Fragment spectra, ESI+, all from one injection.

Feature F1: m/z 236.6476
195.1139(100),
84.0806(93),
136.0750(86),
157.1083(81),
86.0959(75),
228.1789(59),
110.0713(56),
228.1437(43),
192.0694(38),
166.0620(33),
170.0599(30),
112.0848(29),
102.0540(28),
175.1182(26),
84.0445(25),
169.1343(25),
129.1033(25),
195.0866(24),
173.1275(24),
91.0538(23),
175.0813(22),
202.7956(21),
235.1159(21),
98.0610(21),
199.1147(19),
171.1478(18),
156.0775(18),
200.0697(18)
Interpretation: Unknown. tR 45 s.

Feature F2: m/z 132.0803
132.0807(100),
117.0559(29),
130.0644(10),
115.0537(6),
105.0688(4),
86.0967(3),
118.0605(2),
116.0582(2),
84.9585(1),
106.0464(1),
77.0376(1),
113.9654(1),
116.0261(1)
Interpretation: Ion formula C9H10N+; adduct and structure open. This scan alone may not settle the call. tR 84 s.

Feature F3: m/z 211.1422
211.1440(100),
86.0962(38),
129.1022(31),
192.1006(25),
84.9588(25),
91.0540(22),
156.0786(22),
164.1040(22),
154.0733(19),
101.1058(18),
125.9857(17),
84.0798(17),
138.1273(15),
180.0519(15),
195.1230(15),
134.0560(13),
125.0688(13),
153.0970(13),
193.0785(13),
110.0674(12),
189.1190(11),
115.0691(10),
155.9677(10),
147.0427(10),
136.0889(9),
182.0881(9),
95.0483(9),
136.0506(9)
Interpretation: Fragments with one fitting formula: 138.1273 C9H16N+, 91.0540 C7H7+, 86.0962 C5H12N+. tR 95 s.

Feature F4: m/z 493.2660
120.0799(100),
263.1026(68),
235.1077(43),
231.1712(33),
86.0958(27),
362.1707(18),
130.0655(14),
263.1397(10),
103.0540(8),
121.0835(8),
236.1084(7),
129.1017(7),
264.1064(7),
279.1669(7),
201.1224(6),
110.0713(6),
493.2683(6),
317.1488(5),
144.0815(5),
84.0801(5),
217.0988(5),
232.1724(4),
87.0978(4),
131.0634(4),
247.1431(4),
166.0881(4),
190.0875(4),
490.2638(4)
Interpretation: Likely formula C24H36N4O7 ([M+H]+, ion C24H37N4O7+). Class: Polypeptides. (p = 0.97). tR 168 s.
Peak assignments: 493.2683 C24H37N4O7+ precursor; 362.1707 C18H24N3O5+ (C6H13NO2 lost); 317.1488 C17H21N2O4+ (C7H16N2O3 lost); 279.1669 C10H23N4O5+; 263.1397 C14H19N2O3+; 263.1026 C13H15N2O4+; 235.1077 C12H15N2O3+; 231.1712 C11H23N2O3+; 217.0988 C12H13N2O2+; 144.0815 C10H10N+; 130.0655 C9H8N+; 129.1017 C6H13N2O+; 110.0713 C5H8N3+; 103.0540 C8H7+; 86.0958 C5H12N+; 84.0801 C5H10N+

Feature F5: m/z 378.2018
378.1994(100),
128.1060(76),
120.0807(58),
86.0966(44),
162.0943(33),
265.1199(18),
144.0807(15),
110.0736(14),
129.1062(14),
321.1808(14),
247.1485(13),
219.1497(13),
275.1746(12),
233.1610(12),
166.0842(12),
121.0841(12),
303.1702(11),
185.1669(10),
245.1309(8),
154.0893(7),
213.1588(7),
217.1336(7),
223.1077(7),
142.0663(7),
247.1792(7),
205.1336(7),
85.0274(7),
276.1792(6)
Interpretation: Mass differences fit C2H5NO2 to 303.1702. Fragments with one fitting formula: 144.0807 C10H10N+, 142.0663 C10H8N+, 120.0807 C8H10N+, 86.0966 C5H12N+. tR 169 s.

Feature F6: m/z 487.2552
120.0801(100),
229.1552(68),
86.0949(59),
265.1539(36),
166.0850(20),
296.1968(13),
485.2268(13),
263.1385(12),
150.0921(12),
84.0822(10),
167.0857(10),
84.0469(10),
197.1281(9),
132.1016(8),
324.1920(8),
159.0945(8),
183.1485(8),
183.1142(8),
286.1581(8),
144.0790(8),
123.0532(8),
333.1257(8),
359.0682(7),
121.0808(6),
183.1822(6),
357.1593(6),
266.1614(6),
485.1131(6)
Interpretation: Fragments with one fitting formula: 150.0921 C9H12NO+. tR 177 s.

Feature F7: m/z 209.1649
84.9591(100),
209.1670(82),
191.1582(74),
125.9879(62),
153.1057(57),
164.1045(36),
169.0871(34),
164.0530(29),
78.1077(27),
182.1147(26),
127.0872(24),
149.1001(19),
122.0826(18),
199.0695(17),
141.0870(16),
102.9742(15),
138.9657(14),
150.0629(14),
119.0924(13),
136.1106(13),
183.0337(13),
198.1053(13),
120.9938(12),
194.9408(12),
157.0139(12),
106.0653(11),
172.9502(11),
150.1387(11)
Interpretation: Fragments with one fitting formula: 127.0872 C6H11N2O+, 106.0653 C7H8N+. tR 191 s.

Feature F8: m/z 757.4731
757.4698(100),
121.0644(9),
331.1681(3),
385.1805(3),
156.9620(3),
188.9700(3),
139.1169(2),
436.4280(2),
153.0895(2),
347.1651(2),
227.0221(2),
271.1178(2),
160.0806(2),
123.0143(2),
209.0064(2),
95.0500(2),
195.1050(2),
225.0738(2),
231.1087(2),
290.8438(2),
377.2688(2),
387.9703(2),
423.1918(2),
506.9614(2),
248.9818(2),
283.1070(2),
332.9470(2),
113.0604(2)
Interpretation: Fragments with one fitting formula: 113.0604 C6H9O2+, 95.0500 C6H7O+. tR 306 s.

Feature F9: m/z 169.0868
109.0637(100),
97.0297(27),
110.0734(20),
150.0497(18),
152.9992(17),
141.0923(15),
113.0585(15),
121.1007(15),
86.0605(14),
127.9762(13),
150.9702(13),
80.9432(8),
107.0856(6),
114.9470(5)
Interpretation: Mass differences fit CO to 141.0923. Fragments with one fitting formula: 121.1007 C9H13+, 107.0856 C8H11+. tR 320 s.

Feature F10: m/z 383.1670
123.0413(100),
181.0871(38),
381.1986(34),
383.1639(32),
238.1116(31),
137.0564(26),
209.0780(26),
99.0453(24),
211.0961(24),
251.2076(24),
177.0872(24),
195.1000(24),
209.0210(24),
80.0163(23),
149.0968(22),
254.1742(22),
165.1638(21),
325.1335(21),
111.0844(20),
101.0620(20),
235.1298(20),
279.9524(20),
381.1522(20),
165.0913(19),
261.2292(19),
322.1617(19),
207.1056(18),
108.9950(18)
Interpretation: Fragments with one fitting formula: 165.1638 C12H21+, 149.0968 C10H13O+, 99.0453 C5H7O2+. tR 405 s.

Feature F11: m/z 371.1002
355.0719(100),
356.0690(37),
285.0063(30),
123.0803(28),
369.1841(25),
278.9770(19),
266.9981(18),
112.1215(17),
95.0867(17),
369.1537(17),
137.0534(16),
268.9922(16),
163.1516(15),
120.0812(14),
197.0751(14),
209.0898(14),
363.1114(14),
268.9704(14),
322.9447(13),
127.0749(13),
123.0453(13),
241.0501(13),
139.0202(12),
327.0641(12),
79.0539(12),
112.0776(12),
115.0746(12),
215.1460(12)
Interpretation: Fragments with one fitting formula: 123.0453 C7H7O2+, 120.0812 C8H10N+, 95.0867 C7H11+, 79.0539 C6H7+. tR 431 s.

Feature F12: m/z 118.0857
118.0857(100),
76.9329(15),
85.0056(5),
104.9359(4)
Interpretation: Ion formula C5H12NO2+; adduct and structure open. This scan alone may not settle the call. tR 433 s.

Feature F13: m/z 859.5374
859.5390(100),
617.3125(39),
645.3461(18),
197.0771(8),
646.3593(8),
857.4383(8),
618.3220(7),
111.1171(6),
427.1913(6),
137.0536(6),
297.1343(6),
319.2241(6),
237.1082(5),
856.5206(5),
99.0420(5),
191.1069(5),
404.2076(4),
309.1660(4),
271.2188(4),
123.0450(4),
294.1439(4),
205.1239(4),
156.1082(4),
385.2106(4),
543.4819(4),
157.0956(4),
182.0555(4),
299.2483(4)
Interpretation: Fragments with one fitting formula: 123.0450 C7H7O2+, 111.1171 C8H15+. tR 485 s.

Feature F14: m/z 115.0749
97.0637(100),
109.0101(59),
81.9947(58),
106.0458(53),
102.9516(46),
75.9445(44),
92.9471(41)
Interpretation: Ion formula C6H11O2+; adduct and structure open. This scan alone may not settle the call. tR 590 s.

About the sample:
Sample origin: Eggerthella lenta
Instrument: maXis
Preparation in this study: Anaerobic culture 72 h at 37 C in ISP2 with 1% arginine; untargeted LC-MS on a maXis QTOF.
Method: maXis
Strain: 326I6NA
Time: 72 h
Setting: anaerobic, 37 C
Medium: ISP2 with 1% arginine
Project: UCSF E lenta cultures of 30 isolates
Tags: culture
MassIVE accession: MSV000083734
